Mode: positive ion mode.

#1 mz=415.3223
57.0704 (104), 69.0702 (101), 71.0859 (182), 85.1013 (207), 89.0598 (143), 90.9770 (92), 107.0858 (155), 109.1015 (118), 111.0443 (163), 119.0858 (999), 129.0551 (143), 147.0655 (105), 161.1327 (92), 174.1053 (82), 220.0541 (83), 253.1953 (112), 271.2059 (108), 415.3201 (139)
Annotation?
Ion C27H43O3+, likely [M+H]+ of C27H42O3; structure open. This scan alone may not settle the call. It comes off at 5.8 min.
Possible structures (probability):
  Smilagenone, CC1CCC2(OC1)OC1CC3C4CCC5CC(=O)CCC5(C)C4CCC3(C)C1C2C as [M+H]+ 0.34
  Gitogenin, CC1CCC2(OC1)OC1CC3C4CCC5CC(O)C(O)CC5(C)C4CCC3(C)C1C2C as [M+H-H2O]+ 0.04
  CC1CCC2(OC1)OC1C(=O)C3C4CCC5CCCCC5(C)C4CCC3(C)C1C2C as [M+H]+ 0.03
  CC1CCC2(OC1)OC1CC3C4CCC5CCCCC5(C)C4C(=O)CC3(C)C1C2C as [M+H]+ 0.03
  something else 0.56
Assigned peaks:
  m/z 415.3201 C27H43O3+ precursor
  m/z 271.2059 C19H27O+
  m/z 253.1953 C19H25+
  m/z 161.1327 C12H17+
  m/z 129.0551 C6H9O3+
  m/z 119.0858 C9H11+
  m/z 111.0443 C6H7O2+
  m/z 109.1015 C8H13+
  m/z 107.0858 C8H11+
  m/z 85.1013 C6H13+
  m/z 71.0859 C5H11+
  m/z 69.0702 C5H9+
  m/z 57.0704 C4H9+

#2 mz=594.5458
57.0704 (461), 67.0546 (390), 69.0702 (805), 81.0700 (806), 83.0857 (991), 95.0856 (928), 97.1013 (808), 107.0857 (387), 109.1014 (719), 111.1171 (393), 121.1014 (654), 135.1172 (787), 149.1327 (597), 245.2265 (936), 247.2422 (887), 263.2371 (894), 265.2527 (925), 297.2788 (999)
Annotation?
Tentatively CCCCCC=CCC=CCCCCCCCC(=O)OC(C)COC(=O)CCCCCCCCCCCCCCC or a related isomer (C37H68O4, [M+NH4]+). Likely class: Fatty Acyls. It comes off at 7.4 min.
Assigned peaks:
  m/z 297.2788 C19H37O2+
  m/z 265.2527 C18H33O+
  m/z 263.2371 C18H31O+
  m/z 247.2422 C18H31+
  m/z 245.2265 C18H29+
  m/z 149.1327 C11H17+
  m/z 135.1172 C10H15+
  m/z 121.1014 C9H13+
  m/z 111.1171 C8H15+
  m/z 109.1014 C8H13+
  m/z 107.0857 C8H11+
  m/z 97.1013 C7H13+
  m/z 95.0856 C7H11+
  m/z 83.0857 C6H11+
  m/z 81.0700 C6H9+
  m/z 69.0702 C5H9+
  m/z 67.0546 C5H7+
  m/z 57.0704 C4H9+

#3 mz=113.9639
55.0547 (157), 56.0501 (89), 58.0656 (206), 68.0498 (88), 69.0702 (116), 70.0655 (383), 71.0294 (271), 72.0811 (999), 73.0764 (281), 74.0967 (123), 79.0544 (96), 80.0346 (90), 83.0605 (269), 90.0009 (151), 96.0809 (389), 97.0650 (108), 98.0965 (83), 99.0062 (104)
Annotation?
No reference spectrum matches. No formula scored well. It comes off at 6.5 min.

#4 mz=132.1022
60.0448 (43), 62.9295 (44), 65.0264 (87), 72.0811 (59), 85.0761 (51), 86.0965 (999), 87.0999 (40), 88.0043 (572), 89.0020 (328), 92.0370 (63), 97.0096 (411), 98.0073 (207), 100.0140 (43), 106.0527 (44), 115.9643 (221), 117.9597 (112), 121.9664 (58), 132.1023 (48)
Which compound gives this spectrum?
Ion C6H14NO2+, likely [M+H]+ of C6H13NO2; structure open. Some main peaks are unassigned, so the spectrum may be mixed. It comes off at 7.0 min.

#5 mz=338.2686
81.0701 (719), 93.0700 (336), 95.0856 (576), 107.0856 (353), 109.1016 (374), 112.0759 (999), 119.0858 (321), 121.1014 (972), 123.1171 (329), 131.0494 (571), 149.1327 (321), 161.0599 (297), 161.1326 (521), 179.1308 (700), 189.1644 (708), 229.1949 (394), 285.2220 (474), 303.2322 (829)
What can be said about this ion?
Tentative composition C20H36NO3+. It comes off at 5.4 min.
Assigned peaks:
  m/z 303.2322 C20H31O2+ (loss of H2O + NH3)
  m/z 285.2220 C20H29O+ (loss of 2 H2O + NH3)
  m/z 229.1949 C17H25+
  m/z 189.1644 C14H21+
  m/z 179.1308 C11H17NO+•
  m/z 161.1326 C12H17+
  m/z 161.0599 C10H9O2+
  m/z 149.1327 C11H17+
  m/z 131.0494 C9H7O+
  m/z 123.1171 C9H15+
  m/z 121.1014 C9H13+
  m/z 119.0858 C9H11+
  m/z 109.1016 C8H13+
  m/z 107.0856 C8H11+
  m/z 95.0856 C7H11+
  m/z 93.0700 C7H9+
  m/z 81.0701 C6H9+

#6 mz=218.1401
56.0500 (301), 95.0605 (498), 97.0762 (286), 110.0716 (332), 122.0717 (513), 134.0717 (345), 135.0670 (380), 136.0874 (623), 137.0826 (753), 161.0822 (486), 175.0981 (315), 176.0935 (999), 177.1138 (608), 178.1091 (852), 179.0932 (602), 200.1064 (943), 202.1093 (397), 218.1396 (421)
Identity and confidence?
Tentative composition C11H16N5+. This spectrum alone may not be enough to confirm it. It comes off at 8.1 min.
Assigned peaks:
  m/z 218.1396 C11H16N5+ precursor
  m/z 202.1093 C10H12N5+ (loss of CH4)
  m/z 200.1064 C11H12N4+•
  m/z 178.1091 C8H12N5+ (loss of C3H4)
  m/z 176.0935 C8H10N5+ (loss of C3H6)
  m/z 175.0981 C9H11N4+ (loss of C2H5N)
  m/z 161.0822 C8H9N4+ (loss of C3H7N)
  m/z 137.0826 C6H9N4+ (loss of C5H7N)
  m/z 136.0874 C7H10N3+ (loss of C4H6N2)
  m/z 135.0670 C6H7N4+ (loss of C5H9N)
  m/z 134.0717 C7H8N3+ (loss of C4H8N2)
  m/z 122.0717 C6H8N3+ (loss of C5H8N2)
  m/z 110.0716 C5H8N3+
  m/z 97.0762 C5H9N2+
  m/z 95.0605 C5H7N2+
  m/z 56.0500 C3H6N+

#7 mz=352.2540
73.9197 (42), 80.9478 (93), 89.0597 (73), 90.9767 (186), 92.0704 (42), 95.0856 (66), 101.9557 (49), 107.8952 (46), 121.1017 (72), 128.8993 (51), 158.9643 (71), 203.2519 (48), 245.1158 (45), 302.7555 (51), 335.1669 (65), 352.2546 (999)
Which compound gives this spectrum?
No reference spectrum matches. No formula scored well. Low-mass fragments fit 121.1017 C9H13+, 95.0856 C7H11+, 92.0704 C3H10NO2+, 89.0597 C4H9O2+. Possible markers: 89.0597 (polyethylene glycol unit). It comes off at 5.6 min.

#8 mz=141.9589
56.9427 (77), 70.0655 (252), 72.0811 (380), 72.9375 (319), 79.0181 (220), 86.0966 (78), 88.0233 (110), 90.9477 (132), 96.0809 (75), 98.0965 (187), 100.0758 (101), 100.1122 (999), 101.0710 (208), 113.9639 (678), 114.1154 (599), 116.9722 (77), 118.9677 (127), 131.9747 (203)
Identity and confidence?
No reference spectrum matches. No formula scored well. Neutral losses: CO to 113.9639. It comes off at 5.5 min.

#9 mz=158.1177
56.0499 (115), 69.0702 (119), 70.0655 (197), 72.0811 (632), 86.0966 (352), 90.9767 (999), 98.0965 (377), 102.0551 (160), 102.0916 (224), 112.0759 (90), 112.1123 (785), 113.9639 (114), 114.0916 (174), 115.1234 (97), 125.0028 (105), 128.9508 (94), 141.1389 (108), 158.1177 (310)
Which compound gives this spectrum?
Ion C8H16NO2+, likely [M+H]+ of C8H15NO2; structure open. Likely class: Carboxylic acids and derivatives. It comes off at 5.5 min.
Possible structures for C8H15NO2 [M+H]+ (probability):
  2-(ethenylamino)-4-methylpentanoic acid, C=CNC(CC(C)C)C(=O)O 0.10
  2-methyl-4-(2-methylpropyl)-1,3-oxazolidin-5-one, CC(C)CC1NC(C)OC1=O 0.10
  something else 0.80
Assigned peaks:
  m/z 158.1177 C8H16NO2+ precursor
  m/z 114.0916 C6H12NO+ (loss of C2H4O)
  m/z 112.1123 C7H14N+ (loss of CH2O2)
  m/z 112.0759 C6H10NO+ (loss of C2H6O)
  m/z 102.0916 C5H12NO+ (loss of C3H4O)
  m/z 102.0551 C4H8NO2+ (loss of C4H8)
  m/z 98.0965 C6H12N+ (loss of C2H4O2)
  m/z 86.0966 C5H12N+ (loss of C3H4O2)
  m/z 72.0811 C4H10N+ (loss of C4H6O2)
  m/z 70.0655 C4H8N+ (loss of C4H8O2)
  m/z 69.0702 C5H9+ (loss of C3H7NO2)
  m/z 56.0499 C3H6N+

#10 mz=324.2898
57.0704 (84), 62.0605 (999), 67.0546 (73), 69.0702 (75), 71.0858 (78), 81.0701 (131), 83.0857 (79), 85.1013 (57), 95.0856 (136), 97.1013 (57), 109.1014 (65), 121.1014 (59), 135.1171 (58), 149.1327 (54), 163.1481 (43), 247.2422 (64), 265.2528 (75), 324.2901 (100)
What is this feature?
Probably NAE 18:2, C20H37NO2, as [M+H]+. It comes off at 5.9 min.
Assigned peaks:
  m/z 324.2901 C20H38NO2+ precursor
  m/z 265.2528 C18H33O+ (loss of C2H5NO)
  m/z 247.2422 C18H31+ (loss of C2H7NO2)
  m/z 163.1481 C12H19+
  m/z 149.1327 C11H17+
  m/z 135.1171 C10H15+
  m/z 121.1014 C9H13+
  m/z 109.1014 C8H13+
  m/z 97.1013 C7H13+
  m/z 95.0856 C7H11+
  m/z 85.1013 C6H13+
  m/z 83.0857 C6H11+
  m/z 81.0701 C6H9+
  m/z 71.0858 C5H11+
  m/z 69.0702 C5H9+
  m/z 67.0546 C5H7+
  m/z 62.0605 C2H8NO+
  m/z 57.0704 C4H9+

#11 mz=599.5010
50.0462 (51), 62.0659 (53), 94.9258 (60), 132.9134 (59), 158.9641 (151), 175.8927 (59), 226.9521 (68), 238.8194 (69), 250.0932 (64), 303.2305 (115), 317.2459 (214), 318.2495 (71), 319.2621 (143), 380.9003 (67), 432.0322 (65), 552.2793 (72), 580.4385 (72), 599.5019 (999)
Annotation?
The ion is C37H68NaO4+. This ion alone may not settle the call. It comes off at 7.3 min.

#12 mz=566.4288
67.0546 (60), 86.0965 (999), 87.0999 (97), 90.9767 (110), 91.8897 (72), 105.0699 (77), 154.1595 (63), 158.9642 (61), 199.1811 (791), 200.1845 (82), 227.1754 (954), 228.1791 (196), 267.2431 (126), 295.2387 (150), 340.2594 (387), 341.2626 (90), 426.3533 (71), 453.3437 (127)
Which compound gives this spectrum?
Tentatively Viscumamide, CCC(C)C1NC(=O)C(CC(C)C)NC(=O)C(C(C)CC)NC(=O)C(CC(C)C)NC(=O)C(CC(C)C)NC1=O or a related isomer (C30H55N5O5, [M+H]+). It comes off at 5.4 min.
Possible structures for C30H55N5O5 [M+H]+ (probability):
  CC(C)CC1NC(=O)C(CC(C)C)NC(=O)C(CC(C)C)NC(=O)C(CC(C)C)NC(=O)C(CC(C)C)NC1=O 0.19
  Viscumamide, CCC(C)C1NC(=O)C(CC(C)C)NC(=O)C(C(C)CC)NC(=O)C(CC(C)C)NC(=O)C(CC(C)C)NC1=O 0.13
  Clavatustide C, CCC(C)C1NC(=O)C(CC(C)C)NC(=O)C(CC(C)C)NC(=O)C(CC(C)C)NC(=O)C(C(C)CC)NC1=O 0.07
  Cyclo-(L-Ile-Leu-Leu-Leu-Leu), CCC(C)C1NC(=O)C(CC(C)C)NC(=O)C(CC(C)C)NC(=O)C(CC(C)C)NC(=O)C(CC(C)C)NC1=O 0.07
  something else 0.54
Assigned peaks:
  m/z 453.3437 C24H45N4O4+
  m/z 340.2594 C18H34N3O3+
  m/z 295.2387 C17H31N2O2+
  m/z 267.2431 C16H31N2O+
  m/z 227.1754 C12H23N2O2+
  m/z 199.1811 C11H23N2O+
  m/z 154.1595 C10H20N+
  m/z 105.0699 C8H9+
  m/z 86.0965 C5H12N+
  m/z 67.0546 C5H7+

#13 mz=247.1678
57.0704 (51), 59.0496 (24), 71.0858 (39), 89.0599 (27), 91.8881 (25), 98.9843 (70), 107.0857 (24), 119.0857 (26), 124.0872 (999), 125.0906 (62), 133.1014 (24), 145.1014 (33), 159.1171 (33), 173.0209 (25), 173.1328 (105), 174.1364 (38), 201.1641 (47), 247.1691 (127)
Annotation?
The ion at 124.0872 would be the monomer if this is a proton-bound dimer. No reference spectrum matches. No formula scored well. Low-mass fragments fit 173.1328 C13H17+, 124.0872 C6H10N3+, 57.0704 C4H9+. It comes off at 5.4 min.

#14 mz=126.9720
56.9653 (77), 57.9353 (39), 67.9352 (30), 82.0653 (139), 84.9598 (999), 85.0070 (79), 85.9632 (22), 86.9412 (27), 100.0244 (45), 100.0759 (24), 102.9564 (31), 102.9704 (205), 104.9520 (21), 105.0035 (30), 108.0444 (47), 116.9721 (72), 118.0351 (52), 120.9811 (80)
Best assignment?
Likely inorganic or metal-containing ion. It comes off at 8.4 min.

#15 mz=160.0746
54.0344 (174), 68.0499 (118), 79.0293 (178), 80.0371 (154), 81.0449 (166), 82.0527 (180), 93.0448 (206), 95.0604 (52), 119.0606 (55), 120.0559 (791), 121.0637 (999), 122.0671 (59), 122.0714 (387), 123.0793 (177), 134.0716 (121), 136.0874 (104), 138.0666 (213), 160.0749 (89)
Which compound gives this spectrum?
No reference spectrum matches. No formula scored well. Low-mass fragments fit 120.0559 C6H6N3+, 119.0606 C7H7N2+, 93.0448 C5H5N2+, 68.0499 C4H6N+, 54.0344 C3H4N+. It comes off at 7.4 min.

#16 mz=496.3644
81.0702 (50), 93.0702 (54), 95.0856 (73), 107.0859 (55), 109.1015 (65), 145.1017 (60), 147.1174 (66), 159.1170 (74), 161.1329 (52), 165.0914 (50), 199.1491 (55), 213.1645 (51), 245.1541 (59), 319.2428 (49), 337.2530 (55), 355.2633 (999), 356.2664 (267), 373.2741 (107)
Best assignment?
The ion is C28H50NO6+. Some main peaks are unassigned, so the spectrum may be mixed. It comes off at 5.3 min.

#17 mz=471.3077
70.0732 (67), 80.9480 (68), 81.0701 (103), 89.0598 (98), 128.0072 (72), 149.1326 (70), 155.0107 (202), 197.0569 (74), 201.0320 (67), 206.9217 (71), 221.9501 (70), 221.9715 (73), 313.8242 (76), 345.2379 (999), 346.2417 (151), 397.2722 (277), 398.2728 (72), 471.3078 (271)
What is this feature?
The ion is C27H44NaO5+. This ion alone may not settle the call. It comes off at 6.0 min.

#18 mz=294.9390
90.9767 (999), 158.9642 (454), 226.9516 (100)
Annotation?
Likely inorganic or metal-containing ion. It comes off at 8.2 min.

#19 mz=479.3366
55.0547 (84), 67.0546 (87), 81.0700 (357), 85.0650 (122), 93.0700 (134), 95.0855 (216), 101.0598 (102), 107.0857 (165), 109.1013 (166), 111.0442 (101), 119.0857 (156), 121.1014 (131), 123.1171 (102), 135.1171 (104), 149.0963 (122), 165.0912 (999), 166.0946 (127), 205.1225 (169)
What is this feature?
Ion C28H47O6+, likely [M+H]+ of C28H46O6; structure open. It comes off at 5.3 min.
Assigned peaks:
  m/z 205.1225 C13H17O2+
  m/z 165.0912 C10H13O2+
  m/z 149.0963 C10H13O+
  m/z 135.1171 C10H15+
  m/z 123.1171 C9H15+
  m/z 121.1014 C9H13+
  m/z 119.0857 C9H11+
  m/z 111.0442 C6H7O2+
  m/z 109.1013 C8H13+
  m/z 107.0857 C8H11+
  m/z 101.0598 C5H9O2+
  m/z 95.0855 C7H11+
  m/z 93.0700 C7H9+
  m/z 85.0650 C5H9O+
  m/z 81.0700 C6H9+
  m/z 67.0546 C5H7+
  m/z 55.0547 C4H7+

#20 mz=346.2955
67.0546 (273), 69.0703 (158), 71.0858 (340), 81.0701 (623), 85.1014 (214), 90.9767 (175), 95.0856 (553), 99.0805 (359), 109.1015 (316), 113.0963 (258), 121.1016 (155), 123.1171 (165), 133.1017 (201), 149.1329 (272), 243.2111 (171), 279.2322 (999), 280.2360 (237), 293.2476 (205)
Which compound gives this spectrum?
A weak lead: FA 19:1;O2, C19H36O4, [M+NH4]+. It comes off at 5.5 min.
Assigned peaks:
  m/z 293.2476 C19H33O2+ (loss of 2 H2O + NH3)
  m/z 279.2322 C18H31O2+ (loss of CH9NO2)
  m/z 243.2111 C18H27+
  m/z 149.1329 C11H17+
  m/z 133.1017 C10H13+
  m/z 123.1171 C9H15+
  m/z 121.1016 C9H13+
  m/z 113.0963 C7H13O+
  m/z 109.1015 C8H13+
  m/z 99.0805 C6H11O+
  m/z 95.0856 C7H11+
  m/z 85.1014 C6H13+
  m/z 81.0701 C6H9+
  m/z 71.0858 C5H11+
  m/z 69.0703 C5H9+
  m/z 67.0546 C5H7+

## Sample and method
Sample origin: Homo sapiens
Instrument: Q Exactive
Preparation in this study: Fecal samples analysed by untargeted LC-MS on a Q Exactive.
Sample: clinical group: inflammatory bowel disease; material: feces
Title: IBD Stool Samples Metabolomics
